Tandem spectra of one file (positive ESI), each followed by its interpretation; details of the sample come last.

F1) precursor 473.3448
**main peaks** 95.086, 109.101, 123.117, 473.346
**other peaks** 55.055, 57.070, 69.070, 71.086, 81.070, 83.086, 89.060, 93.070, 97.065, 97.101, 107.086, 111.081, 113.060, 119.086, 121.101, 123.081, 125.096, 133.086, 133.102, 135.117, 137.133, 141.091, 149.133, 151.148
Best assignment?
Best ion formula, uncertain: C24H50NaO7+. This ion alone may not settle the call. (p = 0.88). Observed at 5.8 min.
Annotated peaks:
  473.346 C24H50NaO7+ precursor
  151.148 C11H19+
  149.133 C11H17+
  141.091 C8H13O2+
  137.133 C10H17+
  135.117 C10H15+
  133.102 C10H13+
  125.096 C8H13O+
  123.117 C9H15+
  123.081 C8H11O+
  121.101 C9H13+
  119.086 C9H11+
  113.060 C6H9O2+
  111.081 C7H11O+
  109.101 C8H13+
  107.086 C8H11+
  97.101 C7H13+
  97.065 C6H9O+
  95.086 C7H11+
  93.070 C7H9+
  83.086 C6H11+
  81.070 C6H9+
  71.086 C5H11+
  69.070 C5H9+
  57.070 C4H9+
  55.055 C4H7+

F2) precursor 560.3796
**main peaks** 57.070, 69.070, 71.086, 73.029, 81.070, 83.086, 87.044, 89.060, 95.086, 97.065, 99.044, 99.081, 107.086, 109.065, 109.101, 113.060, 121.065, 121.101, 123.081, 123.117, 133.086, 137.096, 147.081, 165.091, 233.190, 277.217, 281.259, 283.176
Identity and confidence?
Best ion formula, uncertain: C29H54NO9+. (p = 0.57). Observed at 5.8 min.
Annotated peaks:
  283.176 C12H27O7+
  277.217 C18H29O2+
  233.190 C16H25O+
  165.091 C10H13O2+
  147.081 C10H11O+
  137.096 C9H13O+
  133.086 C6H13O3+
  123.117 C9H15+
  123.081 C8H11O+
  121.101 C9H13+
  121.065 C8H9O+
  113.060 C6H9O2+
  109.101 C8H13+
  109.065 C7H9O+
  107.086 C8H11+
  99.081 C6H11O+
  99.044 C5H7O2+
  97.065 C6H9O+
  95.086 C7H11+
  89.060 C4H9O2+
  87.044 C4H7O2+
  83.086 C6H11+
  81.070 C6H9+
  73.029 C3H5O2+
  71.086 C5H11+
  69.070 C5H9+
  57.070 C4H9+

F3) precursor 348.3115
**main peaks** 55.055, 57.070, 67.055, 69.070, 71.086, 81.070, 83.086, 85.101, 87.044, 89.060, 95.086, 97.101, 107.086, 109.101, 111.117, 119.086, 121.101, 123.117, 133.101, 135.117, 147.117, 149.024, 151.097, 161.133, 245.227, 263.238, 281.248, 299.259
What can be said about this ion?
C19H42NO4+; most likely C19H38O4 as [M+NH4]+. No structure assigned. Class: Fatty Acyls. (p = 0.99). Observed at 5.8 min.
Ranked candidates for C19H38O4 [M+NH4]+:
  10-hydroxy-9-methoxyoctadecanoic acid, CCCCCCCCC(O)C(CCCCCCCC(=O)O)OC 5%
  9-hydroxy-10-methoxyoctadecanoic acid, CCCCCCCCC(OC)C(O)CCCCCCCC(=O)O 5%
  something else 90%
Annotated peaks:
  299.259 C18H35O3+
  281.248 C18H33O2+
  263.238 C18H31O+
  245.227 C18H29+
  161.133 C12H17+
  151.097 C6H15O4+
  147.117 C11H15+
  135.117 C10H15+
  133.101 C10H13+
  123.117 C9H15+
  121.101 C9H13+
  119.086 C9H11+
  111.117 C8H15+
  109.101 C8H13+
  107.086 C8H11+
  97.101 C7H13+
  95.086 C7H11+
  87.044 C4H7O2+
  85.101 C6H13+
  83.086 C6H11+
  81.070 C6H9+
  71.086 C5H11+
  69.070 C5H9+
  67.055 C5H7+
  57.070 C4H9+
  55.055 C4H7+

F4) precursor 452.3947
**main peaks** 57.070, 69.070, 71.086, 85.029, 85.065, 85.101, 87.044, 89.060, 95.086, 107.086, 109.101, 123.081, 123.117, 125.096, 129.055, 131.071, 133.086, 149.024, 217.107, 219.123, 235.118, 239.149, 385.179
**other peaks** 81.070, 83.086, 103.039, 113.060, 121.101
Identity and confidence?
Best ion formula, uncertain: C24H54NO6+. (p = 0.58). Observed at 5.8 min.
Ranked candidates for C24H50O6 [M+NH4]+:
  CCCCCCCCCCCCCCOCCOCCOCCOCCOCCO 38%
  something else 62%
Annotated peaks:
  239.149 C10H23O6+
  219.123 C10H19O5+
  131.071 C6H11O3+
  129.055 C6H9O3+
  125.096 C8H13O+
  123.117 C9H15+
  123.081 C8H11O+
  121.101 C9H13+
  113.060 C6H9O2+
  109.101 C8H13+
  107.086 C8H11+
  103.039 C4H7O3+
  95.086 C7H11+
  87.044 C4H7O2+
  85.101 C6H13+
  85.065 C5H9O+
  85.029 C4H5O2+
  83.086 C6H11+
  81.070 C6H9+
  71.086 C5H11+
  69.070 C5H9+
  57.070 C4H9+

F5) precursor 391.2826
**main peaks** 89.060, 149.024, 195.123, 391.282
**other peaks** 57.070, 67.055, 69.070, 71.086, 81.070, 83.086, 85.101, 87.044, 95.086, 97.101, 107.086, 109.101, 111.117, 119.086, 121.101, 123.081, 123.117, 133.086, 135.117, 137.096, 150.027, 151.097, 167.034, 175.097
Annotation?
C22H40NaO4+; most likely C22H40O4 as [M+Na]+. No structure assigned. This ion alone may not settle the call. (p = 0.85). Observed at 5.8 min.
Annotated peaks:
  391.282 C22H40NaO4+ precursor
  175.097 C8H15O4+
  151.097 C6H15O4+
  137.096 C9H13O+
  135.117 C10H15+
  123.117 C9H15+
  123.081 C8H11O+
  121.101 C9H13+
  119.086 C9H11+
  111.117 C8H15+
  109.101 C8H13+
  107.086 C8H11+
  97.101 C7H13+
  95.086 C7H11+
  87.044 C4H7O2+
  85.101 C6H13+
  83.086 C6H11+
  81.070 C6H9+
  71.086 C5H11+
  69.070 C5H9+
  67.055 C5H7+
  57.070 C4H9+

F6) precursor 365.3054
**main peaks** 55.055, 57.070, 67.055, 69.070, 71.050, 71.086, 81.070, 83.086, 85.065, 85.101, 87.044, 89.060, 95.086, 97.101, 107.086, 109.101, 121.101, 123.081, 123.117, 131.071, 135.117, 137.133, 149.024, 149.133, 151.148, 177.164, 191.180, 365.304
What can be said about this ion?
Ion formula C23H41O3+; adduct and structure open. (p = 0.99). Observed at 5.7 min.
Annotated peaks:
  365.304 C23H41O3+ precursor
  191.180 C14H23+
  177.164 C13H21+
  151.148 C11H19+
  149.133 C11H17+
  137.133 C10H17+
  135.117 C10H15+
  131.071 C6H11O3+
  123.117 C9H15+
  123.081 C8H11O+
  121.101 C9H13+
  109.101 C8H13+
  107.086 C8H11+
  97.101 C7H13+
  95.086 C7H11+
  87.044 C4H7O2+
  85.101 C6H13+
  85.065 C5H9O+
  83.086 C6H11+
  81.070 C6H9+
  71.086 C5H11+
  71.050 C4H7O+
  69.070 C5H9+
  67.055 C5H7+
  57.070 C4H9+
  55.055 C4H7+

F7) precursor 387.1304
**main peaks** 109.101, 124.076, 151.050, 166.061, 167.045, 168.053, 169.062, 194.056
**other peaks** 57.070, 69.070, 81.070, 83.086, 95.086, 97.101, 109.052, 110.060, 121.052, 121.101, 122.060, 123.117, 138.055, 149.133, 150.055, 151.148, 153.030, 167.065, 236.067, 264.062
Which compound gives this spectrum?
[M+H]+ of C18H18N4O6; a weak lead is COc1ccc(N=NC(C(C)=O)C(=O)Nc2ccccc2OC)c([N+](=O)[O-])c1 or something close to it. (p = 0.52). Observed at 5.7 min.
Ranked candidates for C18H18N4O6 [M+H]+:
  COc1ccc(N=NC(C(C)=O)C(=O)Nc2ccccc2OC)c([N+](=O)[O-])c1 33%
  COc1cc([N+](=O)[O-])ccc1N=NC(C(C)=O)C(=O)Nc1ccccc1OC 23%
  something else 44%
Annotated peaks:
  264.062 C11H10N3O5+
  236.067 C10H10N3O4+
  194.056 C8H8N3O3+
  169.062 C7H9N2O3+
  168.053 C7H8N2O3+•
  167.045 C7H7N2O3+
  166.061 C7H8N3O2+
  151.050 C7H7N2O2+
  150.055 C8H8NO2+
  124.076 C7H10NO+
  122.060 C7H8NO+
  109.101 C8H13+
  95.086 C7H11+
  81.070 C6H9+

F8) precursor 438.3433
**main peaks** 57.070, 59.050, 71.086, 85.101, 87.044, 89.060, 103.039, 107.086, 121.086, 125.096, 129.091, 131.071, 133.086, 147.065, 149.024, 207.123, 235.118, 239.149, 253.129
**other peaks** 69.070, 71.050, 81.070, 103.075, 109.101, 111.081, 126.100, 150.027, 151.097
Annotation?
Best ion formula, uncertain: C22H48NO7+. (p = 0.65). Observed at 5.8 min.
Ranked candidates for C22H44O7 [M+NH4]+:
  3,6,9,12,15-Pentaoxaheptacosanoicacid, CCCCCCCCCCCCOCCOCCOCCOCCOCC(=O)O 17%
  CCCCCCCCCCCCOC(=O)COCCOCCOCCOCCO (in silico) 7%
  something else 76%
Annotated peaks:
  253.129 C10H21O7+
  239.149 C10H23O6+
  235.118 C10H19O6+
  207.123 C9H19O5+
  151.097 C6H15O4+
  147.065 C6H11O4+
  133.086 C6H13O3+
  131.071 C6H11O3+
  129.091 C7H13O2+
  125.096 C8H13O+
  121.086 C5H13O3+
  111.081 C7H11O+
  109.101 C8H13+
  107.086 C8H11+
  103.075 C5H11O2+
  103.039 C4H7O3+
  89.060 C4H9O2+
  87.044 C4H7O2+
  85.101 C6H13+
  81.070 C6H9+
  71.086 C5H11+
  71.050 C4H7O+
  69.070 C5H9+
  59.050 C3H7O+
  57.070 C4H9+

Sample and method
Species: Mus musculus
Mass spectrometer: Q Exactive
Material: feces
Method: C18 positive mode DDA Q Exactive
Study: Maternal Infant Mouse Antibiotics
Tags: antibiotics, milk
